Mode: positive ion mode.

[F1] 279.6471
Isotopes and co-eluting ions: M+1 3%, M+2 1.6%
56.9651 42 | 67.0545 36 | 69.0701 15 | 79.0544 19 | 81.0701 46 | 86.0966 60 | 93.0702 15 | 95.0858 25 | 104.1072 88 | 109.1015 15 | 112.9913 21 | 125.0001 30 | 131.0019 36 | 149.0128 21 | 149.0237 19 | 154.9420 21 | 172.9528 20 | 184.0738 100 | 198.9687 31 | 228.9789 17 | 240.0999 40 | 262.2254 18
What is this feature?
Reads as multiply charged ion. Another ion of the same compound would help confirm this. Observed at 9.3 min. Energy setting: 40.

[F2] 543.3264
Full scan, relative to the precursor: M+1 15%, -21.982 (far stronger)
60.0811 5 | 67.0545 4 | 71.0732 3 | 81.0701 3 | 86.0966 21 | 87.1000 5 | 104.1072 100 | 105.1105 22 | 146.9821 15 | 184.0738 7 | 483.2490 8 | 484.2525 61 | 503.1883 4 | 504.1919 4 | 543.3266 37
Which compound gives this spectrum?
Likely the lipid LPC 18:2 (C26H50NO7P, [M+Na]+). What was isolated is the M+1 isotope of that ion. Observed at 9.3 min. Energy setting: 40.

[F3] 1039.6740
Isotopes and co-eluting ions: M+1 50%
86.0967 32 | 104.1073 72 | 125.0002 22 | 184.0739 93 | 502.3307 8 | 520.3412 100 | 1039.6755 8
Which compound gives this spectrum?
Best ion formula, uncertain: C52H101N2O14P2+. Class: Glycerophospholipids. Observed at 9.3 min. Energy setting: 40.
Annotated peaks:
86.0967 C5H12N+
104.1073 C5H14NO+
125.0002 C2H6O4P+
184.0739 C5H15NO4P+
1039.6755 precursor

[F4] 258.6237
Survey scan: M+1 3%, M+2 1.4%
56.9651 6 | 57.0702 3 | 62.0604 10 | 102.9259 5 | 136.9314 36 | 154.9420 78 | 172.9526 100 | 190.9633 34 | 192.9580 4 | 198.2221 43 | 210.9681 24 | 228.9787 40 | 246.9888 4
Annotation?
Reads as multiply charged ion. Another ion of the same compound would help confirm this. Observed at 9.4 min. Energy setting: 40.

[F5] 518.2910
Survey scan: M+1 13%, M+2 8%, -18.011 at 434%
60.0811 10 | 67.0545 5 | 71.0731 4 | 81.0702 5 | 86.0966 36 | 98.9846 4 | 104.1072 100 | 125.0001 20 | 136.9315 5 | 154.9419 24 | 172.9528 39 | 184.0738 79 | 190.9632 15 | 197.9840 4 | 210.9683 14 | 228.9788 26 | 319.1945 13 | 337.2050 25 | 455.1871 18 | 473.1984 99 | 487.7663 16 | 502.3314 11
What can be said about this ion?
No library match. No formula scored well. Observed at 9.4 min. Energy setting: 40.

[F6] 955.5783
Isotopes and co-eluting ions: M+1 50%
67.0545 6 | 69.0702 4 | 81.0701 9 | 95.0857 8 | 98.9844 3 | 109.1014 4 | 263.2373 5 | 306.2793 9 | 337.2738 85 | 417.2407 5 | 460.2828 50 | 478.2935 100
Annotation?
Best ion formula, uncertain: C46H89N2O14P2+. Class: Glycerophospholipids. Observed at 9.4 min. Energy setting: 40.
Annotated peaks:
67.0545 C5H7+
81.0701 C6H9+
95.0857 C7H11+
263.2373 C18H31O+
306.2793 C20H36NO+
337.2738 C21H37O3+
460.2828 C23H43NO6P+
478.2935 C23H45NO7P+

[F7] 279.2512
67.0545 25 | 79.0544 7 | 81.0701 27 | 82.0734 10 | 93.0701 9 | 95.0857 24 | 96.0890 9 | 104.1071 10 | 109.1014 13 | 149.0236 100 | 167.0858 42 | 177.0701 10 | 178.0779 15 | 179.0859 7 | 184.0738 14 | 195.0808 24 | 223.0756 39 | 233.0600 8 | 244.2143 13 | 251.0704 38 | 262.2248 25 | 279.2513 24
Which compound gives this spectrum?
The ion is C18H32NO+. What was isolated is the M+1 isotope of that ion. The spectrum may be mixed. Observed at 9.4 min. Energy setting: 40.

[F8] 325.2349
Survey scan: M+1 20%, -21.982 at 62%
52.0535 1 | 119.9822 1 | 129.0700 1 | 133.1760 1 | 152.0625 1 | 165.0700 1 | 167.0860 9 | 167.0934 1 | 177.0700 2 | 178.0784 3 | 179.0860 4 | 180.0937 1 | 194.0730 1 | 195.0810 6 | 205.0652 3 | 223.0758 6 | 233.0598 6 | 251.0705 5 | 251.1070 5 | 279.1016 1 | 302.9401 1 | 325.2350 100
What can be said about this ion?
The ion is C17H34NaO4+. Another ion of the same compound would help confirm this. Observed at 9.4 min. Energy setting: 40.

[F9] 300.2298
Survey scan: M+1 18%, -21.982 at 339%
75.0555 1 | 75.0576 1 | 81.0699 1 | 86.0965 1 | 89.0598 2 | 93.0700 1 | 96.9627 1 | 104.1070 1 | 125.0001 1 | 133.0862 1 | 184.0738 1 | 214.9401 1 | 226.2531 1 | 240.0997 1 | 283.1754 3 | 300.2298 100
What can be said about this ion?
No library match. No formula scored well. Observed at 9.4 min. Energy setting: 40.

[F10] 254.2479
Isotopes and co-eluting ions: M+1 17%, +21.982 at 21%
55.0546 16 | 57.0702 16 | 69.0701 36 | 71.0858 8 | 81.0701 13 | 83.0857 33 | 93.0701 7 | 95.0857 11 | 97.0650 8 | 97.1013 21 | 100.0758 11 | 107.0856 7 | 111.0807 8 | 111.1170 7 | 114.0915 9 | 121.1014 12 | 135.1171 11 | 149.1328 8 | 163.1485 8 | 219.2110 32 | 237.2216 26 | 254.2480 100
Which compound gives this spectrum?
C16H32NO+; most likely C16H31NO as [M+H]+. No structure assigned. Class: Fatty Acyls. Observed at 9.4 min. Energy setting: 40.
Annotated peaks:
55.0546 C4H7+
57.0702 C4H9+
69.0701 C5H9+
71.0858 C5H11+
81.0701 C6H9+
83.0857 C6H11+
93.0701 C7H9+
95.0857 C7H11+
97.0650 C6H9O+
97.1013 C7H13+
100.0758 C5H10NO+
107.0856 C8H11+
111.0807 C7H11O+
111.1170 C8H15+
114.0915 C6H12NO+
121.1014 C9H13+
135.1171 C10H15+
219.2110 C16H27+ loss of H2O + NH3
237.2216 C16H29O+ loss of NH3
254.2480 precursor

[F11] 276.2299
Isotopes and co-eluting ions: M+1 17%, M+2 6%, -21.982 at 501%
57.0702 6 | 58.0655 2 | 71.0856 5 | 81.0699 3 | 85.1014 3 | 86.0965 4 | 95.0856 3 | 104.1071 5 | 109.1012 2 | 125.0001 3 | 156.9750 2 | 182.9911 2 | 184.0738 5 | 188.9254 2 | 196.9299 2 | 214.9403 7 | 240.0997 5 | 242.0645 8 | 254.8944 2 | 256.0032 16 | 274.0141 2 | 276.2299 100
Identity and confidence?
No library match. No formula scored well. Observed at 9.4 min. Energy setting: 40.

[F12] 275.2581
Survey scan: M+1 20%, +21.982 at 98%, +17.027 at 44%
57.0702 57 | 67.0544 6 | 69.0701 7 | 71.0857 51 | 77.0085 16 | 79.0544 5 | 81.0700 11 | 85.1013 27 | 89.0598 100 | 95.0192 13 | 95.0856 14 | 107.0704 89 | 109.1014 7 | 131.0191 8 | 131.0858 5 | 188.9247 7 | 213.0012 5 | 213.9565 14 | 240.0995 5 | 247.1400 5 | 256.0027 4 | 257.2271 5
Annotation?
Likely 2-(2-dodecoxyethoxy)ethanol, CCCCCCCCCCCCOCCOCCO or a close isomer (C16H34O3, [M+H]+). Observed at 9.4 min. Energy setting: 40.
Annotated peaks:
57.0702 C4H9+
67.0544 C5H7+
69.0701 C5H9+
71.0857 C5H11+
79.0544 C6H7+
81.0700 C6H9+
85.1013 C6H13+
95.0856 C7H11+
107.0704 C4H11O3+
109.1014 C8H13+
Ranked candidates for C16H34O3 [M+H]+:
73% 2-(2-dodecoxyethoxy)ethanol, CCCCCCCCCCCCOCCOCCO
27% something else

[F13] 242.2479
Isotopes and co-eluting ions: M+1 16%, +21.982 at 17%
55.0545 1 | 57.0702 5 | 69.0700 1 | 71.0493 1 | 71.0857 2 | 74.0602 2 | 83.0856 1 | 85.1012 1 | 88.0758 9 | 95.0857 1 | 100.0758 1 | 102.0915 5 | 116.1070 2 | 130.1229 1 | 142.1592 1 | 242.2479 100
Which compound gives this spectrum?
[M+H]+ of C15H31NO; a weak lead is Pentadecanamide, CCCCCCCCCCCCCCC(N)=O or something close to it. Class: Fatty Acyls. Observed at 9.5 min. Energy setting: 40.
Annotated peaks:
55.0545 C4H7+
57.0702 C4H9+
69.0700 C5H9+
71.0493 C4H7O+
71.0857 C5H11+
74.0602 C3H8NO+
83.0856 C6H11+
85.1012 C6H13+
88.0758 C4H10NO+
95.0857 C7H11+
100.0758 C5H10NO+
102.0915 C5H12NO+
116.1070 C6H14NO+
130.1229 C7H16NO+
142.1592 C9H20N+
242.2479 precursor
Ranked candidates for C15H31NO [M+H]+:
29% Pentadecanamide, CCCCCCCCCCCCCCC(N)=O
71% something else

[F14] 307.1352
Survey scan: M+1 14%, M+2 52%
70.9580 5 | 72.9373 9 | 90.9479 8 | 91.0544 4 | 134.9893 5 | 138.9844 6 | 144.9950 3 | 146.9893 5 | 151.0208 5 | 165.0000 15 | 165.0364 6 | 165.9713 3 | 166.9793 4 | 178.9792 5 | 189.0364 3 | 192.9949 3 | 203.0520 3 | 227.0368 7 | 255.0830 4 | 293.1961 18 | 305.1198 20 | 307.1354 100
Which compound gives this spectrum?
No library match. No formula scored well. Observed at 9.5 min. Energy setting: 40.

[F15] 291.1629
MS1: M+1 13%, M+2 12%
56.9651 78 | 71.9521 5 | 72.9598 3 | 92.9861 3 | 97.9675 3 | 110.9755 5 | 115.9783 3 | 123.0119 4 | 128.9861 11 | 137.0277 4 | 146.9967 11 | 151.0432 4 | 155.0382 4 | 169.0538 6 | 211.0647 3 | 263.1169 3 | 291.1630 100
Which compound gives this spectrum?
Probably not a sample metabolite as such: calcium adduct ion, CaC16H27O2+. Observed at 9.5 min. Energy setting: 40.

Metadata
Source: Mus musculus
MS platform: Thermo Q Exactive HF hybrid Orbitrap
Sample metadata: genotype: wild type; material: brown adipose tissue; method: positive mode, BEH C18; time: 2 days; treatment: cold exposure 4 C
Study: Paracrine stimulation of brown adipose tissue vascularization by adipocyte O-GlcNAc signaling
